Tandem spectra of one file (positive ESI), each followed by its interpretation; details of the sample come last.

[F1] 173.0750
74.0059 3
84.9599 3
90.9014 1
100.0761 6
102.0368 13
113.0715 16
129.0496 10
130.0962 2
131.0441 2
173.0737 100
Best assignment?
Fragments: 113.0715 C5H9N2O+, 102.0368 C4H8NS+, 100.0761 C5H10NO+, 74.0059 C2H4NS+. C7H13N2OS+; most likely C7H12N2OS as [M+H]+. No structure assigned. (p = 0.81). RT = 21 s.
Chance of each structure for C7H12N2OS [M+H]+: 4-(4,5-dihydro-1,3-thiazol-2-yl)morpholine, C1CSC(N2CCOCC2)=N1, p=38%; other, p=62%

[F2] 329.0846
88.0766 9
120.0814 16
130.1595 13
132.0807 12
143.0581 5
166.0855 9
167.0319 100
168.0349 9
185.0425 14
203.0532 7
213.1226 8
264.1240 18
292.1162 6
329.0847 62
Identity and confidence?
Neutral losses: C6H10O5 to 167.0319. By mass alone: 120.0814 C8H10N+. Commonly read as 120.0814 (phenylalanine immonium), though other structures fit. No confident formula. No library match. RT = 16 s

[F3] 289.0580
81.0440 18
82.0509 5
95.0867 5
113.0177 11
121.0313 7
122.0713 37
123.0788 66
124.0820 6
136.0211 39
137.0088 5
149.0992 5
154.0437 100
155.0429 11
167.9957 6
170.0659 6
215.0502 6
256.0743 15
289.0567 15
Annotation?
Fragment formulas: 154.0437 C6H8N3S+, 136.0211 C7H6NS+, 122.0713 C6H8N3+. [M+H]+ of C13H12N4S2, probably Cc1ncc(CSc2nc3ccccc3s2)c(N)n1. Class: Benzothiazoles. (p = 0.73). RT = 243 s.
Chance of each structure for C13H12N4S2 [M+H]+: Cc1ncc(CSc2nc3ccccc3s2)c(N)n1, p=73%; other, p=27%

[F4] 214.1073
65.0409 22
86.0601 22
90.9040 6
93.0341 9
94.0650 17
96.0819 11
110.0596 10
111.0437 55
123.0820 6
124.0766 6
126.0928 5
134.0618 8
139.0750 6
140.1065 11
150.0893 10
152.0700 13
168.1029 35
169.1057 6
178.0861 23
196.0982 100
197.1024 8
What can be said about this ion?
Neutral losses: 2 H2O to 178.0861, CH2O2 to 168.1029, C2H2O3 to 140.1065. Assigned ions: 168.1029 C9H14NO2+, 111.0437 C6H7O2+. C10H16NO4+; most likely C10H15NO4 as [M+H]+. No structure assigned. (p = 0.95). RT = 42 s.
Chance of each structure for C10H15NO4 [M+H]+: 2,5-dihydroxy-5-methyl-3-morpholin-4-ylcyclopent-2-en-1-one, CC1(O)CC(N2CCOCC2)=C(O)C1=O, p=43%; other, p=57%

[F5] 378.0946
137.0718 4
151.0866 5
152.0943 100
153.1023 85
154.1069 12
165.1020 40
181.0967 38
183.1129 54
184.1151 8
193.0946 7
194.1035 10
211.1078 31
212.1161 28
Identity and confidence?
By mass alone: 153.1023 C8H13N2O+, 151.0866 C8H11N2O+. No confident formula. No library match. RT = 261 s

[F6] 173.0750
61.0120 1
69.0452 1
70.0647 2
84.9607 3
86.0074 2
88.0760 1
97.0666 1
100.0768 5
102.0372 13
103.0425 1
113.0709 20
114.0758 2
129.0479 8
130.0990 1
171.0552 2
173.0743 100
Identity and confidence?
Peaks explained: 129.0479 C5H9N2S+, 113.0709 C5H9N2O+, 102.0372 C4H8NS+. C7H13N2OS+; most likely C7H12N2OS as [M+H]+. No structure assigned. (p = 0.81). RT = 19 s.
Chance of each structure for C7H12N2OS [M+H]+: 4-(4,5-dihydro-1,3-thiazol-2-yl)morpholine, C1CSC(N2CCOCC2)=N1, p=38%; other, p=62%

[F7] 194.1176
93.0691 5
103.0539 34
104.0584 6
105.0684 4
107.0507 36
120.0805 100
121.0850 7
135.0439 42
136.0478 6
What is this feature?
Neutral losses: C3H9N to 135.0439, C3H9NO2 to 103.0539. C11H16NO2+; most likely C11H15NO2 as [M+H]+. No structure assigned. This scan alone may not settle the call. (p = 0.85). RT = 196 s

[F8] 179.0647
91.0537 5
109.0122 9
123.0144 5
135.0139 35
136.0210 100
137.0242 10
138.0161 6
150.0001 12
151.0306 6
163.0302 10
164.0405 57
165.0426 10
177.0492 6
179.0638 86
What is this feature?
Fragments: 136.0210 C7H6NS+, 91.0537 C7H7+. Tentatively N,N-dimethyl-1,3-benzothiazol-2-amine, CN(C)c1nc2ccccc2s1 (C9H10N2S, [M+H]+). (p = 0.67). RT = 202 s.
Chance of each structure for C9H10N2S [M+H]+: N,N-dimethyl-1,3-benzothiazol-2-amine, CN(C)c1nc2ccccc2s1, p=67%; other, p=33%

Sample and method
Source given for the study: food metagenome
MS platform: maXis
Material: food and beverage
Method: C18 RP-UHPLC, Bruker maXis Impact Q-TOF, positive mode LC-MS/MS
Extract: ethanol
Study: Global Foodomics dataset 3500
MassIVE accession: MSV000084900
